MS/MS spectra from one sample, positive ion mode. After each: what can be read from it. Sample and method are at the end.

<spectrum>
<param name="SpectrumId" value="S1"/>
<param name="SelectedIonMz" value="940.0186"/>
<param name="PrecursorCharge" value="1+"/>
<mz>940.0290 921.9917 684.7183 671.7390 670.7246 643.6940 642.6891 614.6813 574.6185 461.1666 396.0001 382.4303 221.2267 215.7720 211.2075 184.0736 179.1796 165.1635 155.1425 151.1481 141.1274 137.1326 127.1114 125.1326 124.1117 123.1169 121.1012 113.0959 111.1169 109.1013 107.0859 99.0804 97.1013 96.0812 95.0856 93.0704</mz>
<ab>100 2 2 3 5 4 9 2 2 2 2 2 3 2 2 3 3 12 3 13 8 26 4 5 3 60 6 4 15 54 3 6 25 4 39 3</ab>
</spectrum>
Fragments with one fitting formula: 165.1635 C12H21+, 151.1481 C11H19+, 137.1326 C10H17+, 125.1326 C9H17+, 124.1117 C8H14N+, 123.1169 C9H15+, 121.1012 C9H13+, 111.1169 C8H15+, 109.1013 C8H13+, 107.0859 C8H11+, 97.1013 C7H13+, 96.0812 C6H10N+, 95.0856 C7H11+. RT = 76.3 min

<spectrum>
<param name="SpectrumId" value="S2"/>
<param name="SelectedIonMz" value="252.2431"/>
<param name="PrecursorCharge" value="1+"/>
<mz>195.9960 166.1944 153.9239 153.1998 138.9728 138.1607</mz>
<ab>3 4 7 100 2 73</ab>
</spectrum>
The ion is C15H30N3+. A better scan would help confirm this. Some main peaks are unassigned, so the spectrum may be mixed. RT = 76.9 min

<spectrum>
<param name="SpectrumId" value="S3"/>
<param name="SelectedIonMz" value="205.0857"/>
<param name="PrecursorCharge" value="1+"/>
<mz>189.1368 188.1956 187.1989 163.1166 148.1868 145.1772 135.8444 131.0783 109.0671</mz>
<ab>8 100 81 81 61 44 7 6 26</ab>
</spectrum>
Tentative composition C12H13O3+. A better scan would help confirm this. Some main peaks are unassigned, so the spectrum may be mixed. RT = 76.2 min

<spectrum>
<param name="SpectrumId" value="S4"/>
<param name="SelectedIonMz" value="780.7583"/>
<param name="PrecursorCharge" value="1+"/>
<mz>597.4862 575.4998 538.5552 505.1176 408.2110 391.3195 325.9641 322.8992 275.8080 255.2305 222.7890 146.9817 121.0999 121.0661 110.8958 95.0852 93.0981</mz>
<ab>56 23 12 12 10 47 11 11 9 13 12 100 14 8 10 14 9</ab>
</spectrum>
Tentative composition C53H98NO2+. A better scan would help confirm this. RT = 76.9 min

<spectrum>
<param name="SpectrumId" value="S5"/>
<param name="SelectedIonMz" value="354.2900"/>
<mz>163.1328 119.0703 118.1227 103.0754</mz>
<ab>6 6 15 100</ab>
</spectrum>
Fragments with one fitting formula: 119.0703 C5H11O3+, 118.1227 C6H16NO+. RT = 77.6 min

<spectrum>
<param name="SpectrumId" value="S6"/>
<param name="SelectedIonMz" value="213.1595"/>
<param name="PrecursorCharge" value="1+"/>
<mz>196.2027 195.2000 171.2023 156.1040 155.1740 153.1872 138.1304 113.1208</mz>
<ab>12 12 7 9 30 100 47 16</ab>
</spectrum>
Tentative composition C11H21N2O2+. Some main peaks are unassigned, so the spectrum may be mixed. RT = 77.0 min

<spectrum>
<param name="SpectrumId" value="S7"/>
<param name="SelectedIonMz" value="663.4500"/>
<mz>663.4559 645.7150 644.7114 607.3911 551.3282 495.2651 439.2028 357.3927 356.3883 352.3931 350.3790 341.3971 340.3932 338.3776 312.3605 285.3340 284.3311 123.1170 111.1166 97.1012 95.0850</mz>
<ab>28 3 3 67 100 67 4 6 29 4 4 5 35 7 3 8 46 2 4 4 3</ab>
<ion>"precursor" "" "" "C38H56O4P+ (loss of C4H8)" "C34H48O4P+" "C30H40O4P+" "" "" "" "" "" "" "" "" "" "" "" "" "" "" ""</ion>
</spectrum>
[M+H]+ of C42H63O4P; best candidate, uncertain: Tris(2,4-di-tert-butylphenyl)phosphate, CC(C)(C)c1ccc(OP(=O)(Oc2ccc(C(C)(C)C)cc2C(C)(C)C)Oc2ccc(C(C)(C)C)cc2C(C)(C)C)c(C(C)(C)C)c1. A better scan would help confirm this. RT = 77.9 min.
Ranked candidates for C42H63O4P [M+H]+: Tris(2,4-di-tert-butylphenyl)phosphate, CC(C)(C)c1ccc(OP(=O)(Oc2ccc(C(C)(C)C)cc2C(C)(C)C)Oc2ccc(C(C)(C)C)cc2C(C)(C)C)c(C(C)(C)C)c1, p=0.62; tris(3,5-ditert-butylphenyl) phosphate, CC(C)(C)c1cc(OP(=O)(Oc2cc(C(C)(C)C)cc(C(C)(C)C)c2)Oc2cc(C(C)(C)C)cc(C(C)(C)C)c2)cc(C(C)(C)C)c1, p=0.03; none of these, p=0.35

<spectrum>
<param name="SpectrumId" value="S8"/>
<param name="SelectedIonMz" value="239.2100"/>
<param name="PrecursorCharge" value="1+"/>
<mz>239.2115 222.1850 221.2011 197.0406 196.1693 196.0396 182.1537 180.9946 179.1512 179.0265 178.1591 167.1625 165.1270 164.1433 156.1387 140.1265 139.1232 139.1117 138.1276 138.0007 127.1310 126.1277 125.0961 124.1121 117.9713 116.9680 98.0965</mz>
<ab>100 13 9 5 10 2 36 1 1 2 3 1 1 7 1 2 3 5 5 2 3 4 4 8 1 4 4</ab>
<ion>"precursor" "C14H24NO+ (loss of NH3)" "C14H25N2+ (loss of H2O)" "" "C12H22NO+ (loss of C2H5N)" "" "C11H20NO+ (loss of C3H7N)" "" "" "" "C12H20N+ (loss of C2H7NO)" "" "" "C11H18N+ (loss of C3H9NO)" "" "" "C8H15N2+" "C9H15O+" "C9H16N+" "" "" "C8H16N+" "C8H13O+" "C8H14N+" "" "" "C6H12N+"</ion>
</spectrum>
Likely formula C14H26N2O ([M+H]+, ion C14H27N2O+). RT = 77.3 min

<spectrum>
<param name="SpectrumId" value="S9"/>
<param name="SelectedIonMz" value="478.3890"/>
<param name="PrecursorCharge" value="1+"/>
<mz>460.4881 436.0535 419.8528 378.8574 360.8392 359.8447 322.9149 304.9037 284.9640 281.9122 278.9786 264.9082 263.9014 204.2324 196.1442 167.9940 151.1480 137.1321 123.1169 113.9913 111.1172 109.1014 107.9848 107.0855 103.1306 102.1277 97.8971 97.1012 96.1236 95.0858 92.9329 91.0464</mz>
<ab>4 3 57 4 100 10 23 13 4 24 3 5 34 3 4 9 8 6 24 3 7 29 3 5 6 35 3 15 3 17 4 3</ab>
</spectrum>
Fragments with one fitting formula: 151.1480 C11H19+, 137.1321 C10H17+, 123.1169 C9H15+, 111.1172 C8H15+, 109.1014 C8H13+, 102.1277 C6H16N+, 97.1012 C7H13+, 95.0858 C7H11+. RT = 76.2 min

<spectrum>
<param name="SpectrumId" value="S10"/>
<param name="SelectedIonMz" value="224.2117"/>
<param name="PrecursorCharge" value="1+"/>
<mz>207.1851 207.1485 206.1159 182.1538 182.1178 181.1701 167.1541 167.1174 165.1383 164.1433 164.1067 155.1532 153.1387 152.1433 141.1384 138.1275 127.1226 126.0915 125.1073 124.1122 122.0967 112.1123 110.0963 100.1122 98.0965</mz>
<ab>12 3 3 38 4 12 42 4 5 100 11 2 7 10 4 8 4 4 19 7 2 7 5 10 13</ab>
<ion>"C13H23N2+ (loss of NH3)" "" "" "" "" "C11H21N2+ (loss of C2H5N)" "C10H19N2+ (loss of C3H7N)" "" "C10H17N2+ (loss of C3H9N)" "C11H18N+ (loss of C2H8N2)" "" "" "C9H17N2+ (loss of C4H9N)" "C10H18N+ (loss of C3H8N2)" "C8H17N2+ (loss of C5H9N)" "C9H16N+ (loss of C4H10N2)" "C7H15N2+ (loss of C6H11N)" "" "C7H13N2+ (loss of C6H13N)" "C8H14N+" "" "C7H14N+" "C7H12N+" "C6H14N+" "C6H12N+"</ion>
</spectrum>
Likely formula C13H25N3 ([M+H]+, ion C13H26N3+). RT = 77.3 min.
Ranked candidates for C13H25N3 [M+H]+: CC(C)C1N2CC3(C)CN1CC(C)(C2)C3N, p=0.11; none of these, p=0.89

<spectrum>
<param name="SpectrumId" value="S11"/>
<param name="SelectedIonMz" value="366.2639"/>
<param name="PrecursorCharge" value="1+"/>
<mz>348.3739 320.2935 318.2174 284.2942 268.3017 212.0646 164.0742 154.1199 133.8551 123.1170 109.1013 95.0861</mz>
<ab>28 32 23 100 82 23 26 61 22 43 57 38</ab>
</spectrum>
Tentative composition C21H36NO4+. A better scan would help confirm this. RT = 78.1 min

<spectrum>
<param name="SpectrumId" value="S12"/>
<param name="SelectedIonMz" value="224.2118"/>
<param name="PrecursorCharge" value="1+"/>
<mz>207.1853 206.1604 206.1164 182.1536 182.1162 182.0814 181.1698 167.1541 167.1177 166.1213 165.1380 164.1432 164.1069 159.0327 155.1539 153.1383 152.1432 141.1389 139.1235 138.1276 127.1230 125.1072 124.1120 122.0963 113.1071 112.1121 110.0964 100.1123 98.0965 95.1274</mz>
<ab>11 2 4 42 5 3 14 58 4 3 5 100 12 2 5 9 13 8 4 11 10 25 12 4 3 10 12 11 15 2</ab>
<ion>"C13H23N2+ (loss of NH3)" "" "" "" "" "" "C11H21N2+ (loss of C2H5N)" "C10H19N2+ (loss of C3H7N)" "" "" "C10H17N2+ (loss of C3H9N)" "C11H18N+ (loss of C2H8N2)" "" "" "C9H19N2+ (loss of C4H7N)" "C9H17N2+ (loss of C4H9N)" "C10H18N+ (loss of C3H8N2)" "C8H17N2+ (loss of C5H9N)" "" "C9H16N+ (loss of C4H10N2)" "C7H15N2+ (loss of C6H11N)" "C7H13N2+ (loss of C6H13N)" "C8H14N+" "C8H12N+" "" "C7H14N+" "C7H12N+" "C6H14N+" "C6H12N+" ""</ion>
</spectrum>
Likely formula C13H25N3 ([M+H]+, ion C13H26N3+). RT = 78.2 min.
Ranked candidates for C13H25N3 [M+H]+: CC(C)C1N2CC3(C)CN1CC(C)(C2)C3N, p=0.11; none of these, p=0.89

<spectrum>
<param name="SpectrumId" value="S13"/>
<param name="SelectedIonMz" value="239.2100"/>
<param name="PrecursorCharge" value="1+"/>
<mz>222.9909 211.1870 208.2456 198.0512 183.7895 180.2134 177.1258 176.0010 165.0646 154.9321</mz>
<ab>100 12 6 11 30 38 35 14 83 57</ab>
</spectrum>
The ion is C14H27N2O+. A better scan would help confirm this. Some main peaks are unassigned, so the spectrum may be mixed. RT = 76.2 min

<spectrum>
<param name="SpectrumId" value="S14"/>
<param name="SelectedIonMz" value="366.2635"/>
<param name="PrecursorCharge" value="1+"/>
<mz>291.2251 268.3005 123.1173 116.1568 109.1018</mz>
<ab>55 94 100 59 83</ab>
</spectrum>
Tentative composition C21H36NO4+. RT = 76.0 min

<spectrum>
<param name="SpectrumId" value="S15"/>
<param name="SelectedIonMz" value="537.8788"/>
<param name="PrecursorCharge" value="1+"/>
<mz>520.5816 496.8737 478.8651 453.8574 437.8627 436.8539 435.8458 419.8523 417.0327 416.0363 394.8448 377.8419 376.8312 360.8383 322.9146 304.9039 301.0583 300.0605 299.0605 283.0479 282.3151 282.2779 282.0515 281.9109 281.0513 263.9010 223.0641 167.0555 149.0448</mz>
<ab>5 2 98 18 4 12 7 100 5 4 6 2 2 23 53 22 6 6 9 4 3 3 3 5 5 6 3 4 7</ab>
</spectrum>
Likely inorganic or metal-containing ion. RT = 77.1 min

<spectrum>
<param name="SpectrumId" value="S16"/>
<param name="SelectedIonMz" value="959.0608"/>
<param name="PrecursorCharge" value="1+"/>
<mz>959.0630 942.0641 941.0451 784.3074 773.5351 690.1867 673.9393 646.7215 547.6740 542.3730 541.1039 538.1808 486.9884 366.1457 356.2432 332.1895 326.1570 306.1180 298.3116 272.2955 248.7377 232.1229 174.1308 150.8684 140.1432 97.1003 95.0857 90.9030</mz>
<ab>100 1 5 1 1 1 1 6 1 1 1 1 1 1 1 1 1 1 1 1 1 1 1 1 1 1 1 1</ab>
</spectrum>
Fragments with one fitting formula: 140.1432 C9H18N+, 97.1003 C7H13+, 95.0857 C7H11+. RT = 77.4 min

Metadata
Organism: Homo sapiens
Mass spectrometer: LTQ Orbitrap Velos
Material: primary human airway epithelial cells
Time: 24 h
Method: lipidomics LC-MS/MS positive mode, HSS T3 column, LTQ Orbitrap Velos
Treatment: mock infection
Data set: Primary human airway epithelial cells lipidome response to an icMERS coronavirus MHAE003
